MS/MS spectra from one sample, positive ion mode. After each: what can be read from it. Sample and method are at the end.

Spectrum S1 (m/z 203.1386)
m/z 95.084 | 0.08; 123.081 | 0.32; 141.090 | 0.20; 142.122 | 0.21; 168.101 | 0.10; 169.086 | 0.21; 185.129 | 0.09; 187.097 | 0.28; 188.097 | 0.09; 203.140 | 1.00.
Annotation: Tentative composition C9H19N2O3+. Retention 2.1 min.

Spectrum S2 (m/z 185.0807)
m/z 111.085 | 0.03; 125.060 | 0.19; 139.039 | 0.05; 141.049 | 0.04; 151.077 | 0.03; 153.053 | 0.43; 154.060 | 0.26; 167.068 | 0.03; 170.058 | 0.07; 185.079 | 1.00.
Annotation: Losses from the precursor: C2H6O to 139.039, C2H4O2 to 125.060. By mass alone: 139.039 C7H7O3+, 125.060 C7H9O2+. Formula: undetermined. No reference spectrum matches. Retention 2.0 min.

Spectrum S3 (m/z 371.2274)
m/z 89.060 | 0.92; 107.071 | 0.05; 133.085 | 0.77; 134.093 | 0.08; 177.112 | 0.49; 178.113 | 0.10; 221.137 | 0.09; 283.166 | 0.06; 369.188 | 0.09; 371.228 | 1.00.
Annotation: [M+H]+ of C16H34O9, probably Octaethylene glycol, OCCOCCOCCOCCOCCOCCOCCOCCO. Likely class: Organooxygen compounds. Retention 2.2 min.
Peak assignments: 371.228 = precursor; 221.137 = C10H21O5+; 177.112 = C8H17O4+; 133.085 = C6H13O3+; 89.060 = C4H9O2+
Chance of each structure for C16H34O9 [M+H]+: Octaethylene glycol, OCCOCCOCCOCCOCCOCCOCCOCCO, p=87%; not listed, p=13%

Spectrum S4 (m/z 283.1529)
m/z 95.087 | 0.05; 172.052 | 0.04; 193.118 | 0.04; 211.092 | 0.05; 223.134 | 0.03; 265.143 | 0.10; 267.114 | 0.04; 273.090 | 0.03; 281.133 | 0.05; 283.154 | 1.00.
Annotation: Tentative composition C15H23O5+. A better scan would help confirm this. Retention 2.3 min.

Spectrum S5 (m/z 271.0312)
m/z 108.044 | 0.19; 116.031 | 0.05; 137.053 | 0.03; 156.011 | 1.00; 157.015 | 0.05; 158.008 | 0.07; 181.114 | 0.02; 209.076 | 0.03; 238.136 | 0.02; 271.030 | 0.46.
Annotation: Tentatively sulfamethizole, Cc1nnc(NS(=O)(=O)c2ccc(N)cc2)s1 (C9H10N4O2S2, [M+H]+). A better scan would help confirm this. Retention 2.1 min.
Peak assignments: 271.030 = precursor; 156.011 = C6H6NO2S+; 108.044 = C6H6NO+
Chance of each structure for C9H10N4O2S2 [M+H]+: sulfamethizole, Cc1nnc(NS(=O)(=O)c2ccc(N)cc2)s1, p=54%; not listed, p=46%

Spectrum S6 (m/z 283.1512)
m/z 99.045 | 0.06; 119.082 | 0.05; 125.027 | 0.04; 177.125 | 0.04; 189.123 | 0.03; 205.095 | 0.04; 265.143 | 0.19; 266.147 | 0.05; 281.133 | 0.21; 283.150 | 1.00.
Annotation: Tentative composition C13H24NaO5+. A better scan would help confirm this. Retention 2.2 min.

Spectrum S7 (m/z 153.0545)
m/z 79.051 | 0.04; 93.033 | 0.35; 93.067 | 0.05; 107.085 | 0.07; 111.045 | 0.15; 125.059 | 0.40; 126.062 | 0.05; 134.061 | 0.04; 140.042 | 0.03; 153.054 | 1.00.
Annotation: C8H9O3+; most likely C8H8O3 as [M+H]+. No structure assigned. A better scan would help confirm this. Retention 2.1 min.
Peak assignments: 153.054 = precursor; 125.059 = C7H9O2+; 111.045 = C6H7O2+; 93.033 = C6H5O+
Chance of each structure for C8H8O3 [M+H]+: Vanillin, COc1cc(C=O)ccc1O, p=22%; 4-acetyl-4-hydroxycyclohexa-2,5-dien-1-one, CC(=O)C1(O)C=CC(=O)C=C1, p=3%; not listed, p=75%

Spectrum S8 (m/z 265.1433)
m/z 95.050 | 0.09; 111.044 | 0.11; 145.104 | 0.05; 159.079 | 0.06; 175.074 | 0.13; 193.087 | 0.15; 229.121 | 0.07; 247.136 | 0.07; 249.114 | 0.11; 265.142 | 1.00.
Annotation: The ion is C15H21O4+. Retention 2.3 min.

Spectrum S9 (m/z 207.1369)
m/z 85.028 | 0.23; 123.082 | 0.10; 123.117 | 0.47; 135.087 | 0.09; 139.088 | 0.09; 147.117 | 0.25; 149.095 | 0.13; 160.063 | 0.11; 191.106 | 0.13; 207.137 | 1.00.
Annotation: The ion is C13H19O2+. A better scan would help confirm this. Retention 2.1 min.
Peak assignments: 207.137 = precursor; 191.106 = C12H15O2+; 149.095 = C10H13O+; 147.117 = C11H15+; 123.117 = C9H15+; 85.028 = C4H5O2+

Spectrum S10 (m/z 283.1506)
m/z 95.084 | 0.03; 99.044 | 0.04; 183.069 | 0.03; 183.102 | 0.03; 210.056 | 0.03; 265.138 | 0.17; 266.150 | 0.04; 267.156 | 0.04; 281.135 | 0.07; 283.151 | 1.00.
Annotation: Tentative composition C13H24NaO5+. A better scan would help confirm this. Retention 2.2 min.

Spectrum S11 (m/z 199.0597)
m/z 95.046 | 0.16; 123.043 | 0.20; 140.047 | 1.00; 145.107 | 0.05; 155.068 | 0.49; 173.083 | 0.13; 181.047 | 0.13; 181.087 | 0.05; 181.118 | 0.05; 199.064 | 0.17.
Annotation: Tentatively Syringic acid, COc1cc(C(=O)O)cc(OC)c1O (C9H10O5, [M+H]+). Likely class: Benzene and substituted derivatives. A better scan would help confirm this. Retention 2.0 min.
Peak assignments: 140.047 = C7H8O3+•; 123.043 = C7H7O2+
Chance of each structure for C9H10O5 [M+H]+: Syringic acid, COc1cc(C(=O)O)cc(OC)c1O, p=54%; 3-Hydroxy-4,5-dimethoxybenzoic acid, COc1cc(C(=O)O)cc(O)c1OC, p=21%; not listed, p=25%

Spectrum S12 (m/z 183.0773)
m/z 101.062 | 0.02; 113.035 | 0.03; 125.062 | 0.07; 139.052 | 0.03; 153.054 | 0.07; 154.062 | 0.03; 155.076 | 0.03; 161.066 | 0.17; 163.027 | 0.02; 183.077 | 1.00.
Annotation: Tentative composition C6H16O4P+. A better scan would help confirm this. Retention 2.0 min.

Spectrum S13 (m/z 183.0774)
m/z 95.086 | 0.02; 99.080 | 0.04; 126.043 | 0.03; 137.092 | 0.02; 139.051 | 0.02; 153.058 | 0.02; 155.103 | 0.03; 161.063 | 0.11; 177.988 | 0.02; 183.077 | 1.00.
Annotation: Tentative composition C6H16O4P+. A better scan would help confirm this. Retention 2.0 min.

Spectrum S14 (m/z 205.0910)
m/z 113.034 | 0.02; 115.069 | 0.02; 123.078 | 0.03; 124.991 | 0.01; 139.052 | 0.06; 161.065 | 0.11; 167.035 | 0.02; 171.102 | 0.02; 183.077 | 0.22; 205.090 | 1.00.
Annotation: By mass alone: 171.102 C9H15O3+, 113.034 C4H5N2O2+. Formula: undetermined. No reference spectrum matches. Retention 2.2 min.

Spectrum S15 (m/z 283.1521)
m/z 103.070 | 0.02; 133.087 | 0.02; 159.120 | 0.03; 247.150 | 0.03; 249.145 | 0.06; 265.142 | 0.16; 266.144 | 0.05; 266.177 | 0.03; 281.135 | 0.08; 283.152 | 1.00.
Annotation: Tentative composition C13H24NaO5+. A better scan would help confirm this. Retention 2.2 min.

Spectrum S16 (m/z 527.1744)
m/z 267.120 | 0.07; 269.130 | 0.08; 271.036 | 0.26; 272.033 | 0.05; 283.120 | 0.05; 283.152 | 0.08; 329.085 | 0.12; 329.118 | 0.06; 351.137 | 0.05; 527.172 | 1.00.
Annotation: Tentative composition C22H32NaO13+. A better scan would help confirm this. Retention 2.2 min.
Peak assignments: 527.172 = precursor; 283.152 = C13H24NaO5+; 267.120 = C12H20NaO5+

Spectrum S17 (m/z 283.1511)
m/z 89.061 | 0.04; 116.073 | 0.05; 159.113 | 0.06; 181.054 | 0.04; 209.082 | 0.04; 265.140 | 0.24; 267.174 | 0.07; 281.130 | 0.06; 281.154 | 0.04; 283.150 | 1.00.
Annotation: Tentative composition C13H24NaO5+. A better scan would help confirm this. Retention 2.2 min.

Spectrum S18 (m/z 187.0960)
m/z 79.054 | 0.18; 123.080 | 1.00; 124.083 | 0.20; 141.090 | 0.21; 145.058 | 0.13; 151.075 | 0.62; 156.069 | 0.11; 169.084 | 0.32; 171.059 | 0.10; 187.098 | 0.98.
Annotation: Losses from the precursor: H2O to 169.084, 2 H2O to 151.075, CH2O2 to 141.090, CH2O2 + H2O to 123.080. By mass alone: 79.054 C6H7+. Formula: undetermined. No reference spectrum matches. Retention 2.1 min.

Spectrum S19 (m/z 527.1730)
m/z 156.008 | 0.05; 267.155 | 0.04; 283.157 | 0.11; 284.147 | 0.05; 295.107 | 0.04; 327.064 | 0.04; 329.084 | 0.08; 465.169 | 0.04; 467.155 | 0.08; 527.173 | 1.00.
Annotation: Tentative composition C22H32NaO13+. A better scan would help confirm this. Retention 2.2 min.

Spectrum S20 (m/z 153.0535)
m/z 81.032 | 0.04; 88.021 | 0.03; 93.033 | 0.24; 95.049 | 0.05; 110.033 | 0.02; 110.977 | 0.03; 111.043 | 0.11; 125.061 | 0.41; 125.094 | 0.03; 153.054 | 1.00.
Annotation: Losses from the precursor: C2H2O to 111.043, C2H4O2 to 93.033. By mass alone: 95.049 C6H7O+, 93.033 C6H5O+. Formula: undetermined. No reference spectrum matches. Retention 2.1 min.

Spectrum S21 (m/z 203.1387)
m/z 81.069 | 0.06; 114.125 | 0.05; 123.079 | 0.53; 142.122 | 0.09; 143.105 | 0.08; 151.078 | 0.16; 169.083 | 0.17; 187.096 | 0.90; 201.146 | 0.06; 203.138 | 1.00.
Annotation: The ion is C9H19N2O3+. A better scan would help confirm this. Some main peaks are unassigned, so the spectrum may be mixed. Retention 2.1 min.

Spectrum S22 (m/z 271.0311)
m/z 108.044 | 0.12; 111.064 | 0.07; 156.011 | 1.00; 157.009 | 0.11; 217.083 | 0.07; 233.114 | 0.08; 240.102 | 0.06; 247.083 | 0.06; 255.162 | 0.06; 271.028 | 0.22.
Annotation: Tentatively sulfamethizole, Cc1nnc(NS(=O)(=O)c2ccc(N)cc2)s1 (C9H10N4O2S2, [M+H]+). Likely class: Benzene and substituted derivatives. Retention 2.1 min.
Peak assignments: 271.028 = precursor; 156.011 = C6H6NO2S+; 108.044 = C6H6NO+
Chance of each structure for C9H10N4O2S2 [M+H]+: sulfamethizole, Cc1nnc(NS(=O)(=O)c2ccc(N)cc2)s1, p=58%; not listed, p=42%

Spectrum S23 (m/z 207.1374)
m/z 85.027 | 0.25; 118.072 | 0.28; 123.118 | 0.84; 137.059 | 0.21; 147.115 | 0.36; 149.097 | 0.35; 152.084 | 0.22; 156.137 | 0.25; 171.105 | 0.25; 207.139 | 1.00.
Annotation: The ion is C13H19O2+. Retention 2.1 min.

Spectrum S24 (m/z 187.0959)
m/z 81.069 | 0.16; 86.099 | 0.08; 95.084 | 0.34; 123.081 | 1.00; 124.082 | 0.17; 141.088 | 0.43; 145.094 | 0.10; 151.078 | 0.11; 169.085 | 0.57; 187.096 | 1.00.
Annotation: C9H15O4+; most likely C9H14O4 as [M+H]+. No structure assigned. A better scan would help confirm this. Retention 2.1 min.
Peak assignments: 187.096 = precursor; 169.085 = C9H13O3+; 123.081 = C8H11O+; 95.084 = C7H11+; 81.069 = C6H9+

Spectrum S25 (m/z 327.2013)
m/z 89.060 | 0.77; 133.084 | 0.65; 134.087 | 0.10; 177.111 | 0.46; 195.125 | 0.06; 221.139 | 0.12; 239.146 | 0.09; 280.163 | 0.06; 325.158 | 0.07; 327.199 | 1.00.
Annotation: By mass alone: 89.060 C4H9O2+. Possible markers: 89.060 (polyethylene glycol unit). Tentative formulas, best first: C15H27N4O4+ 0.42. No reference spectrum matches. Retention 2.0 min.

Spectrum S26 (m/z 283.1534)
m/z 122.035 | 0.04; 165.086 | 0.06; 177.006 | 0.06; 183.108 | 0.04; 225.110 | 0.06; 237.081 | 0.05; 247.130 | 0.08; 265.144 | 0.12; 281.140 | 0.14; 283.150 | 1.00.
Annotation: Formula: undetermined. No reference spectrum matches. Retention 2.3 min.

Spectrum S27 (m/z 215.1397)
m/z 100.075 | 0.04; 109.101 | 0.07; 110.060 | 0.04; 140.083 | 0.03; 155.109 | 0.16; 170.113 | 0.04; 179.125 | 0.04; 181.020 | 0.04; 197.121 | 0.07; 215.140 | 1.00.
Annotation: Tentative composition C10H19N2O3+. A better scan would help confirm this. Retention 2.1 min.

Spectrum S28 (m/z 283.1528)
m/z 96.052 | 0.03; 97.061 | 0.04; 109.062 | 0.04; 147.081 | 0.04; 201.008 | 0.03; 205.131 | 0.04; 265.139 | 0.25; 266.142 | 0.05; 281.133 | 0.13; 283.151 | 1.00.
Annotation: Tentative composition C13H24NaO5+. A better scan would help confirm this. Retention 2.2 min.

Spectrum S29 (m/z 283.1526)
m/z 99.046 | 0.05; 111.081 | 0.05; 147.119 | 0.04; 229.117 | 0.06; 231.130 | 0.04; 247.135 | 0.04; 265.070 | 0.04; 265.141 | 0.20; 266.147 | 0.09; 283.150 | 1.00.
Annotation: Losses from the precursor: H2O to 265.141. By mass alone: 111.081 C7H11O+. Formula: undetermined. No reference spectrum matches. Retention 2.3 min.

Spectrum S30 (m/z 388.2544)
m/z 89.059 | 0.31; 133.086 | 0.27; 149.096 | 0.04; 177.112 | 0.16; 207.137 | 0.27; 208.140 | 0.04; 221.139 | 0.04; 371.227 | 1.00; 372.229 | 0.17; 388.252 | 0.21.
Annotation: [M+NH4]+ of C16H34O9, probably Octaethylene glycol, OCCOCCOCCOCCOCCOCCOCCOCCO. Likely class: Organooxygen compounds. Retention 2.2 min.
Peak assignments: 388.252 = precursor; 371.227 = C16H35O9+; 207.137 = C13H19O2+; 177.112 = C8H17O4+; 133.086 = C6H13O3+; 89.059 = C4H9O2+
Chance of each structure for C16H34O9 [M+NH4]+: Octaethylene glycol, OCCOCCOCCOCCOCCOCCOCCOCCO, p=84%; not listed, p=16%

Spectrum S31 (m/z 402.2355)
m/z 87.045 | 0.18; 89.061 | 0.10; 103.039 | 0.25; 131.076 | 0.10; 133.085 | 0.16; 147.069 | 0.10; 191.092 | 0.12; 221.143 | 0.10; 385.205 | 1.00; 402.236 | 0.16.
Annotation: Tentative composition C20H33N3NaO4+. Retention 2.3 min.

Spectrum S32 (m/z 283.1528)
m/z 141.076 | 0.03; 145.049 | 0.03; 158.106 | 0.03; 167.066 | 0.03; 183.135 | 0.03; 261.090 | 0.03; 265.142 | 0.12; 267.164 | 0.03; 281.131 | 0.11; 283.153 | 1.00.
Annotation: Tentative composition C15H23O5+. A better scan would help confirm this. Retention 2.2 min.

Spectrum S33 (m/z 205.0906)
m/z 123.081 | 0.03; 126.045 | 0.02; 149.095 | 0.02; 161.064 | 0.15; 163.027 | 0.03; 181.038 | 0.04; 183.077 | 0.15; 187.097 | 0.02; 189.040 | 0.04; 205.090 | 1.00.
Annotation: Formula: undetermined. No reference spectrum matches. Retention 2.2 min.

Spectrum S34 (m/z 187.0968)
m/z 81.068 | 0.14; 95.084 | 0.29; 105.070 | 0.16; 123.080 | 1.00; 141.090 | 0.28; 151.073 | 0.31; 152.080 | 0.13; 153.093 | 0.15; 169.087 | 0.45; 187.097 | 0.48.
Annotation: The ion is C9H15O4+. A better scan would help confirm this. Retention 2.1 min.
